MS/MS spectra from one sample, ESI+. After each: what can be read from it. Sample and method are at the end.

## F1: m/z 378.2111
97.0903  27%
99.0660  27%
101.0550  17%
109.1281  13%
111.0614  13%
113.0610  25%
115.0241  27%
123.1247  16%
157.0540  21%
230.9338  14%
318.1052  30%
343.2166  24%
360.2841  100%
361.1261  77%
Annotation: Best ion formula, uncertain: C17H32NO8+. A better scan would help confirm this. RT = 23.6 min

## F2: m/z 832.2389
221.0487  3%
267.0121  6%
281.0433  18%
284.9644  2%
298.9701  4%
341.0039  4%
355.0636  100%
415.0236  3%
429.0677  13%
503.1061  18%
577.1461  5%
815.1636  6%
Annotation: Likely siloxane background ion. A better scan would help confirm this. RT = 23.6 min

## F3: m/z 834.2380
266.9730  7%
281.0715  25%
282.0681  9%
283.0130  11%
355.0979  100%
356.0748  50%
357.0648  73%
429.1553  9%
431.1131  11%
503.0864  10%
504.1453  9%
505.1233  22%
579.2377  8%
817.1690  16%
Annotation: Likely siloxane background ion. A better scan would help confirm this. RT = 23.6 min

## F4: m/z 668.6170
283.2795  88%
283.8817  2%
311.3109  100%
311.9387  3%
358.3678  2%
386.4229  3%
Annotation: Best ion formula, uncertain: C41H82NO5+. A better scan would help confirm this. Some main peaks are unassigned, so the spectrum may be mixed. RT = 23.7 min

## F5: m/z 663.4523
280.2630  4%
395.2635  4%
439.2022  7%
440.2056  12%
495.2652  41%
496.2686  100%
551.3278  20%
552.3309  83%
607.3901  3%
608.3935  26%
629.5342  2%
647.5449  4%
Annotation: [M+H]+ of C42H63O4P, probably Tris(2,4-di-tert-butylphenyl)phosphate, CC(C)(C)c1ccc(OP(=O)(Oc2ccc(C(C)(C)C)cc2C(C)(C)C)Oc2ccc(C(C)(C)C)cc2C(C)(C)C)c(C(C)(C)C)c1. RT = 23.8 min.
Ranked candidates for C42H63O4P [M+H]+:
- 81% Tris(2,4-di-tert-butylphenyl)phosphate, CC(C)(C)c1ccc(OP(=O)(Oc2ccc(C(C)(C)C)cc2C(C)(C)C)Oc2ccc(C(C)(C)C)cc2C(C)(C)C)c(C(C)(C)C)c1
- 19% something else
Peak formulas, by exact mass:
- m/z 608.3935 C38H57O4P+•
- m/z 552.3309 C34H49O4P+•
- m/z 551.3278 C34H48O4P+
- m/z 495.2652 C30H40O4P+
- m/z 439.2022 C26H32O4P+

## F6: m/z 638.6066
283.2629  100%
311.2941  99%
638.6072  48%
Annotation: Best ion formula, uncertain: C40H80NO4+. A better scan would help confirm this. RT = 23.9 min.
Peak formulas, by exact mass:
- m/z 638.6072 C40H80NO4+ precursor
- m/z 311.2941 C20H39O2+
- m/z 283.2629 C18H35O2+

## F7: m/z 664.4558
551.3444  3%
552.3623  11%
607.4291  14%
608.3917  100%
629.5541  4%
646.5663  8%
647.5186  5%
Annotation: Best ion formula, uncertain: C42H64O4P+. What was isolated is the M+1 isotope of that ion. RT = 23.9 min

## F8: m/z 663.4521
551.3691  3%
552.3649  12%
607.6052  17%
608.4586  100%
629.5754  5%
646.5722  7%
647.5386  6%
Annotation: Best ion formula, uncertain: C42H64O4P+. A better scan would help confirm this. Some main peaks are unassigned, so the spectrum may be mixed. RT = 24.1 min

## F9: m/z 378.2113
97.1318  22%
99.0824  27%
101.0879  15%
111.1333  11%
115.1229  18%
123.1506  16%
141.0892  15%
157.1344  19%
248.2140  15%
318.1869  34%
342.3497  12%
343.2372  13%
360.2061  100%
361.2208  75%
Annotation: Best ion formula, uncertain: C17H32NO8+. A better scan would help confirm this. RT = 24.2 min

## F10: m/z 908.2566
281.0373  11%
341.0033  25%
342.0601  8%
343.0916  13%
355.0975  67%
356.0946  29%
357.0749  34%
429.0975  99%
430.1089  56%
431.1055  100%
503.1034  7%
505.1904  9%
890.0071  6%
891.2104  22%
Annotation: Likely siloxane background ion. A better scan would help confirm this. RT = 24.2 min

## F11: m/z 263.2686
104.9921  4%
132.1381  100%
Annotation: Best ion formula, uncertain: C14H35N2O2+. RT = 24.5 min.
Peak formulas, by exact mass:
- m/z 132.1381 C7H18NO+

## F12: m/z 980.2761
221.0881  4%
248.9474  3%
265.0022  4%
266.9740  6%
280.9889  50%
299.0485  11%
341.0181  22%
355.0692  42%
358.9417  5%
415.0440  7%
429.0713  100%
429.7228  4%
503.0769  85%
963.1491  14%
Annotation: C45H51NNaO22+; most likely C45H51NO22 as [M+Na]+. No structure assigned. A better scan would help confirm this. RT = 24.7 min.
Peak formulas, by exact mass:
- m/z 355.0692 C8H19O15+
- m/z 280.9889 C9H6NaO9+

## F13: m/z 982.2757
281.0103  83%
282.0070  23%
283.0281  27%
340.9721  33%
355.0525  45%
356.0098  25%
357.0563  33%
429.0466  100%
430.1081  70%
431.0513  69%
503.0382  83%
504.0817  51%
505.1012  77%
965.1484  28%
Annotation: Best ion formula, uncertain: C43H52NO25+. A better scan would help confirm this. RT = 24.7 min.
Peak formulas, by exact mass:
- m/z 430.1081 C28H16NO4+
- m/z 356.0098 C9H10NO14+
- m/z 283.0281 C8H11O11+
- m/z 282.0070 C7H8NO11+

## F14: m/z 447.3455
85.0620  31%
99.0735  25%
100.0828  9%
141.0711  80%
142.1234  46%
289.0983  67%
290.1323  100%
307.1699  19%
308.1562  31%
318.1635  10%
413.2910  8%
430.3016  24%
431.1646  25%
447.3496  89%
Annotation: Best ion formula, uncertain: C28H47O4+. A better scan would help confirm this. Some main peaks are unassigned, so the spectrum may be mixed. RT = 24.8 min

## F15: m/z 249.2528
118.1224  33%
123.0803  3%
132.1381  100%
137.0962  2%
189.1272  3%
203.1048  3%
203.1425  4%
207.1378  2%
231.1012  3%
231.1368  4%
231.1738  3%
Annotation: Fragments with one fitting formula: 132.1381 C7H18NO+, 118.1224 C6H16NO+. RT = 24.8 min

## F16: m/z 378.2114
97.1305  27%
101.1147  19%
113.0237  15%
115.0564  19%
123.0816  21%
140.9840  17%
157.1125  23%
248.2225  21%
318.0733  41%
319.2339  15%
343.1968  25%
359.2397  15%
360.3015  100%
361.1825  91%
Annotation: Best ion formula, uncertain: C17H32NO8+. A better scan would help confirm this. RT = 25.1 min

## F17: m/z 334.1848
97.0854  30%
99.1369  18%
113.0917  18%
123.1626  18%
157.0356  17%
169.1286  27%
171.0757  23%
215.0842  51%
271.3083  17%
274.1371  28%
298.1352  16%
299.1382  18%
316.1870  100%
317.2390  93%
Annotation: Fragments with one fitting formula: 171.0757 C7H11N2O3+. RT = 25.1 min

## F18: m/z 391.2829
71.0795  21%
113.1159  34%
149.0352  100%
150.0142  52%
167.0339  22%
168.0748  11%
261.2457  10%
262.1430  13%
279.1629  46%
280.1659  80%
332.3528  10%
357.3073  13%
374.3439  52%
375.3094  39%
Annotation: Best ion formula, uncertain: C24H39O4+. Some main peaks are unassigned, so the spectrum may be mixed. RT = 25.1 min

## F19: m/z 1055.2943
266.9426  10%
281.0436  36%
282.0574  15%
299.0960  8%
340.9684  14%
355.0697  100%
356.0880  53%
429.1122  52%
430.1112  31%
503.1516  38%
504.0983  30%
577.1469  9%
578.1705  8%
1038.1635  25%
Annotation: Likely siloxane background ion. A better scan would help confirm this. RT = 25.2 min

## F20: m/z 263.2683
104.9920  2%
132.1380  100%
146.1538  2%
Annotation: Best ion formula, uncertain: C14H35N2O2+. RT = 25.2 min.
Peak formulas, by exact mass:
- m/z 132.1380 C7H18NO+

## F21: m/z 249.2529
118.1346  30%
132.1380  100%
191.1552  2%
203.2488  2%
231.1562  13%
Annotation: Fragments with one fitting formula: 132.1380 C7H18NO+. RT = 25.4 min

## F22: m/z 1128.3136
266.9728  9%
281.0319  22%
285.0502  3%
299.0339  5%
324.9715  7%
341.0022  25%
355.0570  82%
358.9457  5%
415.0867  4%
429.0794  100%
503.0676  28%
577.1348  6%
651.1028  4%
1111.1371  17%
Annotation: Likely siloxane background ion. A better scan would help confirm this. RT = 25.6 min

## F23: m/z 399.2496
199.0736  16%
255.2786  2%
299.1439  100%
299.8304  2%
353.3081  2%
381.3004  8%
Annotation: Composition C18H40O7P+; not identified further. A better scan would help confirm this. Some main peaks are unassigned, so the spectrum may be mixed. RT = 25.7 min

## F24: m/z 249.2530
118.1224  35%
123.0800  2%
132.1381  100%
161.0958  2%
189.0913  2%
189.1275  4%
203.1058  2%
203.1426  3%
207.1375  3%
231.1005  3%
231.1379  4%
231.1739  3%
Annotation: Fragments with one fitting formula: 132.1381 C7H18NO+, 118.1224 C6H16NO+. RT = 25.8 min

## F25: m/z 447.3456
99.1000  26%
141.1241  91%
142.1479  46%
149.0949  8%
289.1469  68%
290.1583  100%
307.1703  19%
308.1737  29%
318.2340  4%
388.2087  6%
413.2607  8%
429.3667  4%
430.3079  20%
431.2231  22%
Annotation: Best ion formula, uncertain: C28H47O4+. A better scan would help confirm this. Some main peaks are unassigned, so the spectrum may be mixed. RT = 25.8 min

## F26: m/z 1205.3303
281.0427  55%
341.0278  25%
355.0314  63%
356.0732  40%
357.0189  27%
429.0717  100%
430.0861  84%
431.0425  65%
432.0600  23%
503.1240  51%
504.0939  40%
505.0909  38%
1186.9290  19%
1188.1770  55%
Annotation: Likely siloxane background ion. A better scan would help confirm this. RT = 25.9 min

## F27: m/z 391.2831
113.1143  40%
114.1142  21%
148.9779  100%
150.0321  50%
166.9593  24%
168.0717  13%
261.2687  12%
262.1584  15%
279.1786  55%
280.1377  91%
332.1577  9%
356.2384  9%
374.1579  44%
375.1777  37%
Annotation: Best ion formula, uncertain: C24H39O4+. A better scan would help confirm this. Some main peaks are unassigned, so the spectrum may be mixed. RT = 26.1 min

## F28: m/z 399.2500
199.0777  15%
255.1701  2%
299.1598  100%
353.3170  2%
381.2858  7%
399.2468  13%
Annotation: [M+H]+ of C18H39O7P, probably Tri(butoxyethyl)phosphate, CCCCOCCOP(=O)(OCCOCCCC)OCCOCCCC. Likely class: Organic phosphoric acids and derivatives. A better scan would help confirm this. RT = 26.1 min.
Ranked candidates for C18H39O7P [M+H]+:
- 85% Tri(butoxyethyl)phosphate, CCCCOCCOP(=O)(OCCOCCCC)OCCOCCCC
- 15% something else
Peak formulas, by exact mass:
- m/z 399.2468 C18H40O7P+ precursor
- m/z 299.1598 C12H28O6P+

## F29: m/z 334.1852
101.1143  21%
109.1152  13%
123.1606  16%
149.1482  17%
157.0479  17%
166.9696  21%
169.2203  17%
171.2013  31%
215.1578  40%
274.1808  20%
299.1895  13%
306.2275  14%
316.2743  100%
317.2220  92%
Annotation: Unassigned. RT = 26.4 min

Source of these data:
MS platform: LTQ Velos ETD
Method: LC-MS/MS lipidomics positive mode
Run type: blank
Title: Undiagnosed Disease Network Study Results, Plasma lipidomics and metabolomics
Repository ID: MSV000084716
